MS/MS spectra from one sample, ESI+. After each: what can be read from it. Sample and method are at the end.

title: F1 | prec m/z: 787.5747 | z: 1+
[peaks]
83.086=0.04 <C6H11+>
85.101=0.16 <C6H13+>
86.096=0.02
87.044=0.14 <C4H7O2+>
89.060=1.00 <C4H9O2+>
97.101=0.04 <C7H13+>
111.117=0.03
117.091=0.09 <C6H13O2+>
131.071=0.04
133.086=0.47
177.112=0.12
184.073=0.25 <C9H12O4+•>
285.279=0.03
//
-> [M+H]+ of C40H82O14; a weak lead is CCCCCCCCCCCCCCOCCOCCOCCOCCOCCOCCOCCOCCOCCOCCOCCOCCOCCO or something close to it. (p = 0.52). RT 393 s.
Structure candidates for C40H82O14 [M+H]+, most likely first: 0.41 CCCCCCCCCCCCCCOCCOCCOCCOCCOCCOCCOCCOCCOCCOCCOCCOCCOCCO; 0.59 other

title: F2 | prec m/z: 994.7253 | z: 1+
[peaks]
83.086=0.08 <C6H11+>
85.101=1.00 <C6H13+>
87.044=0.15 <C4H7O2+>
89.060=0.53 <C4H9O2+>
97.101=0.05 <C7H13+>
99.117=0.14 <C7H15+>
101.096=0.05 <C6H13O+>
111.117=0.04
115.075=0.03
117.091=0.37 <C6H13O2+>
131.070=0.04
133.086=0.42
139.148=0.04
141.164=0.20 <C10H21+>
175.096=0.03
175.132=0.03
177.112=0.13
199.206=0.07 <C13H27O+>
221.138=0.02
257.247=0.05 <C16H33O2+>
547.330=0.03
994.720=0.04 <C49H104NO18+ (precursor)>
//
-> C49H104NO18+; most likely C49H100O18 as [M+NH4]+. No structure assigned. (p = 0.79). RT 395 s.
Structure candidates for C49H100O18 [M+NH4]+, most likely first: 0.44 CCCCCCCCCCCCCCCOCCOCCOCCOCCOCCOCCOCCOCCOCCOCCOCCOCCOCCOCCOCCOCCOCCO; 0.56 other

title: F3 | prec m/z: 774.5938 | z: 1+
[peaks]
83.086=0.09 <C6H11+>
85.101=1.00 <C6H13+>
87.044=0.06 <C4H7O2+>
89.060=0.36 <C4H9O2+>
97.101=0.06 <C7H13+>
99.117=0.13 <C7H15+>
101.096=0.09 <C6H13O+>
111.117=0.05 <C8H15+>
115.075=0.04
117.091=0.30 <C6H13O2+>
125.132=0.02
133.086=0.27
139.148=0.04 <C10H19+>
141.164=0.18 <C10H21+>
159.138=0.02
175.133=0.04 <C9H19O3+>
177.112=0.08
184.073=0.11 <C9H12O4+•>
199.206=0.06 <C13H27O+>
233.174=0.02
257.247=0.06 <C16H33O2+>
327.201=0.07 <C14H31O8+>
385.243=0.03
447.346=0.02
774.595=0.05 <C39H84NO13+ (precursor)>
//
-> C39H84NO13+; most likely C39H80O13 as [M+NH4]+. No structure assigned. (p = 0.80). RT 407 s.
Structure candidates for C39H80O13 [M+NH4]+, most likely first: 0.22 CCCCCCCCCCOCC(C)OCC(C)OCC(C)OCC(C)OCC(C)OCCOCCOCCOCCOCCOCCOCCO (in silico); 0.78 other

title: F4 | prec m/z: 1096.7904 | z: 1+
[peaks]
83.086=0.07 <C6H11+>
85.101=1.00 <C6H13+>
87.044=0.13 <C4H7O2+>
89.060=0.45 <C4H9O2+>
97.101=0.05 <C7H13+>
99.117=0.16 <C7H15+>
101.096=0.07 <C6H13O+>
103.075=0.03
111.117=0.05 <C8H15+>
115.075=0.03
117.091=0.42 <C6H13O2+>
131.070=0.04 <C6H11O3+>
133.086=0.35
139.148=0.03
141.164=0.19 <C10H21+>
175.133=0.03
177.112=0.09
199.206=0.05 <C13H27O+>
221.138=0.02
233.174=0.03
257.247=0.04 <C16H33O2+>
315.289=0.02
542.786=0.02
891.456=0.02
1096.804=0.03 <C54H114NO20+ (precursor)>
//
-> [M+NH4]+ of C54H110O20; a weak lead is CCCCCCCCCCCCCCCCOCCOCCOCCOCCOCCOCCOCCOCCOCCOCCOCCOCCOCCOCCOCCOCCOCCOCCOCCO or something close to it. (p = 0.50). RT 416 s.
Structure candidates for C54H110O20 [M+NH4]+, most likely first: 0.19 CCCCCCCCCCCCCCCCOCCOCCOCCOCCOCCOCCOCCOCCOCCOCCOCCOCCOCCOCCOCCOCCOCCOCCOCCO; 0.81 other

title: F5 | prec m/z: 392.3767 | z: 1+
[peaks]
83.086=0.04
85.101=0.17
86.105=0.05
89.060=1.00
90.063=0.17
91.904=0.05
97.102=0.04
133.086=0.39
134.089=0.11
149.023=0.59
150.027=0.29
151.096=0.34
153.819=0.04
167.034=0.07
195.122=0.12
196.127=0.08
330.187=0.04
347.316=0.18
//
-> Small ions: 89.060 C4H9O2+, 85.101 C6H13+. Possible markers: 89.060 (polyethylene glycol unit). No confident formula. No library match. RT 423 s.

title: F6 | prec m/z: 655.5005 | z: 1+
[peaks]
83.086=0.04 <C6H11+>
85.101=0.16 <C6H13+>
87.044=0.08 <C4H7O2+>
89.060=1.00 <C4H9O2+>
97.101=0.05 <C7H13+>
111.117=0.03
117.091=0.08 <C6H13O2+>
131.070=0.02
133.086=0.47
177.112=0.12
285.278=0.02
//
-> [M+H]+ of C34H70O11; a weak lead is CCCCCCCCCCCCCCOCCOCCOCCOCCOCCOCCOCCOCCOCCOCCO or something close to it. (p = 0.53). RT 401 s.
Structure candidates for C34H70O11 [M+H]+, most likely first: 0.53 CCCCCCCCCCCCCCOCCOCCOCCOCCOCCOCCOCCOCCOCCOCCO; 0.47 other

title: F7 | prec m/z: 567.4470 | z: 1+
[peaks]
83.086=0.04
85.101=0.18 <C6H13+>
87.044=0.05 <C4H7O2+>
89.060=1.00 <C4H9O2+>
97.101=0.05 <C7H13+>
111.117=0.03
117.091=0.05 <C6H13O2+>
133.086=0.45
177.112=0.12
//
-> [M+H]+ of C30H62O9; a weak lead is CCCCCCCCCCCCCCOCCOCCOCCOCCOCCOCCOCCOCCO or something close to it. (p = 0.50). RT 406 s.
Structure candidates for C30H62O9 [M+H]+, most likely first: 0.50 CCCCCCCCCCCCCCOCCOCCOCCOCCOCCOCCOCCOCCO; 0.50 other

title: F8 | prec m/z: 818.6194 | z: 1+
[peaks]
83.086=0.07 <C6H11+>
85.101=1.00 <C6H13+>
87.044=0.06 <C4H7O2+>
89.060=0.37 <C4H9O2+>
97.101=0.06 <C7H13+>
99.117=0.12 <C7H15+>
101.096=0.08 <C6H13O+>
111.117=0.04 <C8H15+>
115.075=0.03
117.091=0.34 <C6H13O2+>
125.132=0.02
133.086=0.28
139.148=0.04 <C10H19+>
141.164=0.19 <C10H21+>
175.133=0.04
177.112=0.09
184.073=0.03
199.205=0.06 <C13H27O+>
233.175=0.02
257.248=0.06 <C16H33O2+>
315.290=0.02
371.227=0.06 <C16H35O9+>
818.620=0.04 <C41H88NO14+ (precursor)>
//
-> C41H88NO14+; most likely C41H84O14 as [M+NH4]+. No structure assigned. (p = 0.74). RT 405 s.
Structure candidates for C41H84O14 [M+NH4]+, most likely first: 0.21 CCCCCCCCCCOCC(C)OCC(C)OCC(C)OCC(C)OCC(C)OCCOCCOCCOCCOCCOCCOCCOCCO (in silico); 0.79 other

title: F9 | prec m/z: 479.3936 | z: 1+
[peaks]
83.086=0.03
85.101=0.17 <C6H13+>
87.044=0.03
89.060=1.00
97.101=0.04 <C7H13+>
111.117=0.03
117.091=0.03
133.086=0.41
177.112=0.09
283.175=0.04 <C12H27O7+ loss of C14H28>
//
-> [M+H]+ of C26H54O7; a weak lead is 3,6,9,12,15,18-Hexaoxadotriacontan-1-ol, CCCCCCCCCCCCCCOCCOCCOCCOCCOCCOCCO or something close to it. (p = 0.57). RT 411 s.
Structure candidates for C26H54O7 [M+H]+, most likely first: 0.57 3,6,9,12,15,18-Hexaoxadotriacontan-1-ol, CCCCCCCCCCCCCCOCCOCCOCCOCCOCCOCCO; 0.43 other

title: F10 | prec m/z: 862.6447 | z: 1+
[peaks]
83.086=0.07 <C6H11+>
85.101=1.00 <C6H13+>
87.044=0.08 <C4H7O2+>
89.060=0.41 <C4H9O2+>
97.101=0.06 <C7H13+>
99.080=0.02
99.117=0.13 <C7H15+>
101.096=0.07 <C6H13O+>
111.117=0.05 <C8H15+>
115.075=0.02
117.091=0.34 <C6H13O2+>
125.132=0.02
131.070=0.03
133.086=0.31
139.148=0.04
141.164=0.18 <C10H21+>
175.133=0.03
177.112=0.10
199.205=0.05 <C13H27O+>
233.175=0.02
257.247=0.05 <C16H33O2+>
315.289=0.02
415.253=0.06 <C18H39O10+>
862.643=0.05 <C43H92NO15+ (precursor)>
//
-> C43H92NO15+; most likely C43H88O15 as [M+NH4]+. No structure assigned. (p = 0.72). RT 403 s.
Structure candidates for C43H88O15 [M+NH4]+, most likely first: 0.22 CCCCCCCCCCOCC(C)OCC(C)OCC(C)OCC(C)OCC(C)OCCOCCOCCOCCOCCOCCOCCOCCOCCO (in silico); 0.78 other

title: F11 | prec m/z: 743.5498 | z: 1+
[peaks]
82.065=0.03
83.086=0.04 <C6H11+>
85.101=0.18 <C6H13+>
87.044=0.13 <C4H7O2+>
89.060=1.00 <C4H9O2+>
93.070=0.03
94.065=0.04
97.101=0.06 <C7H13+>
107.070=0.02
111.117=0.03
117.091=0.10 <C6H13O2+>
131.070=0.03
133.086=0.49
177.112=0.11
181.159=0.05 <C12H21O+>
184.073=0.04
290.248=0.04
291.253=0.04
545.474=0.03
563.486=0.04
//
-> [M+H]+ of C38H78O13; a weak lead is CCCCCCCCCCCCCCOCCOCCOCCOCCOCCOCCOCCOCCOCCOCCOCCOCCO or something close to it. (p = 0.51). RT 394 s.
Structure candidates for C38H78O13 [M+H]+, most likely first: 0.41 CCCCCCCCCCCCCCOCCOCCOCCOCCOCCOCCOCCOCCOCCOCCOCCOCCO; 0.59 other

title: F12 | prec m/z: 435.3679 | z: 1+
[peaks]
83.086=0.04
85.101=0.19 <C6H13+>
89.060=1.00
97.101=0.04
107.070=0.02
111.117=0.02
133.086=0.43
151.096=0.03
177.112=0.07
195.122=0.02
239.149=0.08 <C10H23O6+ loss of C14H28>
435.367=0.03 <C24H51O6+ (precursor)>
//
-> [M+H]+ of C24H50O6; a weak lead is CCCCCCCCCCCCCCOCCOCCOCCOCCOCCO or something close to it. Class: Organooxygen compounds. (p = 0.57). RT 413 s.
Structure candidates for C24H50O6 [M+H]+, most likely first: 0.57 CCCCCCCCCCCCCCOCCOCCOCCOCCOCCO; 0.43 other

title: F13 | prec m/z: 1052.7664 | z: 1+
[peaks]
83.086=0.08 <C6H11+>
85.101=1.00 <C6H13+>
87.044=0.11 <C4H7O2+>
89.060=0.44 <C4H9O2+>
97.101=0.06 <C7H13+>
99.117=0.12 <C7H15+>
101.096=0.07 <C6H13O+>
111.117=0.05 <C8H15+>
115.076=0.04 <C6H11O2+>
117.091=0.40 <C6H13O2+>
131.070=0.02
133.086=0.31
139.148=0.03
141.164=0.21 <C10H21+>
175.096=0.02
175.133=0.05 <C9H19O3+>
177.112=0.11
199.205=0.06 <C13H27O+>
233.174=0.03
257.247=0.04
447.346=0.02
547.332=0.02
//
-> C52H110NO19+; most likely C52H106O19 as [M+NH4]+. No structure assigned. (p = 0.84). RT 418 s.
Structure candidates for C52H106O19 [M+NH4]+, most likely first: 0.50 CCCCCCCCCCCCCCCCOCCOCCOCCOCCOCCOCCOCCOCCOCCOCCOCCOCCOCCOCCOCCOCCOCCOCCO; 0.50 other

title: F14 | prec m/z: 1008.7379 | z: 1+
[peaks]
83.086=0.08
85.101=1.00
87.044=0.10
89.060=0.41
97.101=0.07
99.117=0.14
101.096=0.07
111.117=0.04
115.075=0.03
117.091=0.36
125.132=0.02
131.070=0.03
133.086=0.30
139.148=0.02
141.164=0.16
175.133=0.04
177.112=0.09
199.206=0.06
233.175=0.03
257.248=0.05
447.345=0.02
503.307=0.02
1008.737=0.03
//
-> Small ions: 141.164 C10H21+, 117.091 C6H13O2+, 101.096 C6H13O+, 99.117 C7H15+, 97.101 C7H13+, 89.060 C4H9O2+, 87.044 C4H7O2+, 85.101 C6H13+, 83.086 C6H11+. Possible markers: 89.060 (polyethylene glycol unit). No confident formula. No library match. RT 421 s.

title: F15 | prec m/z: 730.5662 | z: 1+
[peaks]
83.086=0.07 <C6H11+>
85.101=1.00 <C6H13+>
87.044=0.06 <C4H7O2+>
89.060=0.38 <C4H9O2+>
97.101=0.05 <C7H13+>
99.080=0.02
99.117=0.14 <C7H15+>
101.096=0.08 <C6H13O+>
111.117=0.04 <C8H15+>
115.075=0.03
117.091=0.43 <C6H13O2+>
133.086=0.26
139.148=0.04 <C10H19+>
141.164=0.19 <C10H21+>
175.133=0.04
177.112=0.09
199.205=0.05 <C13H27O+>
233.175=0.02
257.247=0.07 <C16H33O2+>
283.175=0.09 <C12H27O7+>
315.289=0.02
341.216=0.03
730.565=0.05 <C37H80NO12+ (precursor)>
//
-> [M+NH4]+ of C37H76O12; a weak lead is CCCCCCCCCCCCCCCOCCOCCOCCOCCOCCOCCOCCOCCOCCOCCOCCO or something close to it. (p = 0.51). RT 414 s.
Structure candidates for C37H76O12 [M+NH4]+, most likely first: 0.41 CCCCCCCCCCCCCCCOCCOCCOCCOCCOCCOCCOCCOCCOCCOCCOCCO; 0.59 other

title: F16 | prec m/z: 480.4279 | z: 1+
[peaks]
75.892=0.02
76.009=0.02
83.086=0.04 <C6H11+>
85.101=0.16 <C6H13+>
89.060=1.00
90.063=0.03
91.903=0.03
97.101=0.05 <C7H13+>
99.044=0.04
111.117=0.04 <C8H15+>
117.091=0.03
123.832=0.02
133.086=0.63
151.096=0.07 <C6H15O4+>
177.112=0.16
195.122=0.06 <C8H19O5+>
239.148=0.30 <C10H23O6+>
285.279=0.10
331.178=0.02
356.785=0.03
391.339=0.05
435.367=0.75 <C24H51O6+ loss of C2H7N>
480.426=0.25 <C26H58NO6+ (precursor)>
//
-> [M+NH4]+ of C26H54O6; a weak lead is 2-[2-[2-[2-(2-hexadecoxyethoxy)ethoxy]ethoxy]ethoxy]ethanol, CCCCCCCCCCCCCCCCOCCOCCOCCOCCOCCO or something close to it. (p = 0.56). RT 418 s.
Structure candidates for C26H54O6 [M+NH4]+, most likely first: 0.56 2-[2-[2-[2-(2-hexadecoxyethoxy)ethoxy]ethoxy]ethoxy]ethanol, CCCCCCCCCCCCCCCCOCCOCCOCCOCCOCCO; 0.44 other

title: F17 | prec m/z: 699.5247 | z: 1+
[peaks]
83.086=0.04 <C6H11+>
85.101=0.18 <C6H13+>
87.044=0.10 <C4H7O2+>
89.060=1.00 <C4H9O2+>
97.101=0.05 <C7H13+>
107.070=0.02
111.117=0.03
117.091=0.08 <C6H13O2+>
131.070=0.02
133.086=0.45
177.112=0.11
//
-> [M+H]+ of C36H74O12; a weak lead is CCCCCCCCCCCCCCOCCOCCOCCOCCOCCOCCOCCOCCOCCOCCOCCO or something close to it. (p = 0.58). RT 398 s.
Structure candidates for C36H74O12 [M+H]+, most likely first: 0.58 CCCCCCCCCCCCCCOCCOCCOCCOCCOCCOCCOCCOCCOCCOCCOCCO; 0.42 other

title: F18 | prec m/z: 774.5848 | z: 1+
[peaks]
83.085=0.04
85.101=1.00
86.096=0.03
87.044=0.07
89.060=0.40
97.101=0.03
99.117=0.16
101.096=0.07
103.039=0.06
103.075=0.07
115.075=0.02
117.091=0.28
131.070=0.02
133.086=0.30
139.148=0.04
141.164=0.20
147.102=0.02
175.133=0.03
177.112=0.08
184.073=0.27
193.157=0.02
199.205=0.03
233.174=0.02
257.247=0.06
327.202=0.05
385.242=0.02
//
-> Small ions: 141.164 C10H21+, 117.091 C6H13O2+, 103.075 C5H11O2+, 103.039 C4H7O3+, 101.096 C6H13O+, 99.117 C7H15+, 89.060 C4H9O2+, 87.044 C4H7O2+, 85.101 C6H13+. Possible markers: 89.060 (polyethylene glycol unit). No confident formula. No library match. RT 400 s.

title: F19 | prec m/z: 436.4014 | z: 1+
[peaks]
85.101=0.14 <C6H13+>
89.060=1.00
90.063=0.04
97.101=0.03
99.117=0.02
107.070=0.08 <C4H11O3+>
133.086=0.52
134.089=0.02
142.939=0.06
151.096=0.09 <C6H15O4+>
177.112=0.17
195.123=0.48 <C8H19O5+>
285.279=0.04
391.342=0.92 <C22H47O5+ loss of C2H7N>
395.220=0.11
436.399=0.20 <C24H54NO5+ (precursor)>
//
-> [M+NH4]+ of C24H50O5; a weak lead is 2-[2-[2-(2-hexadecoxyethoxy)ethoxy]ethoxy]ethanol, CCCCCCCCCCCCCCCCOCCOCCOCCOCCO or something close to it. (p = 0.59). RT 420 s.
Structure candidates for C24H50O5 [M+NH4]+, most likely first: 0.59 2-[2-[2-(2-hexadecoxyethoxy)ethoxy]ethoxy]ethanol, CCCCCCCCCCCCCCCCOCCOCCOCCOCCO; 0.41 other

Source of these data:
Species: Tunicata
MS platform: Q Exactive
Preparation in this study: Frozen tunicate tissue extracted with dichloromethane-methanol (2:1); reverse phase C18 LC, ESI positive, Q Exactive.
Study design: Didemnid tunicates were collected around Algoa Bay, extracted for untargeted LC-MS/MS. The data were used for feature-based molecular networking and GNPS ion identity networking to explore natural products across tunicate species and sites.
Material: tunicate tissue
Strain: Didemnum sp - Orange
Method: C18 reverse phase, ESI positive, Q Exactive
Extract: dichloromethane-methanol (2:1)
Project: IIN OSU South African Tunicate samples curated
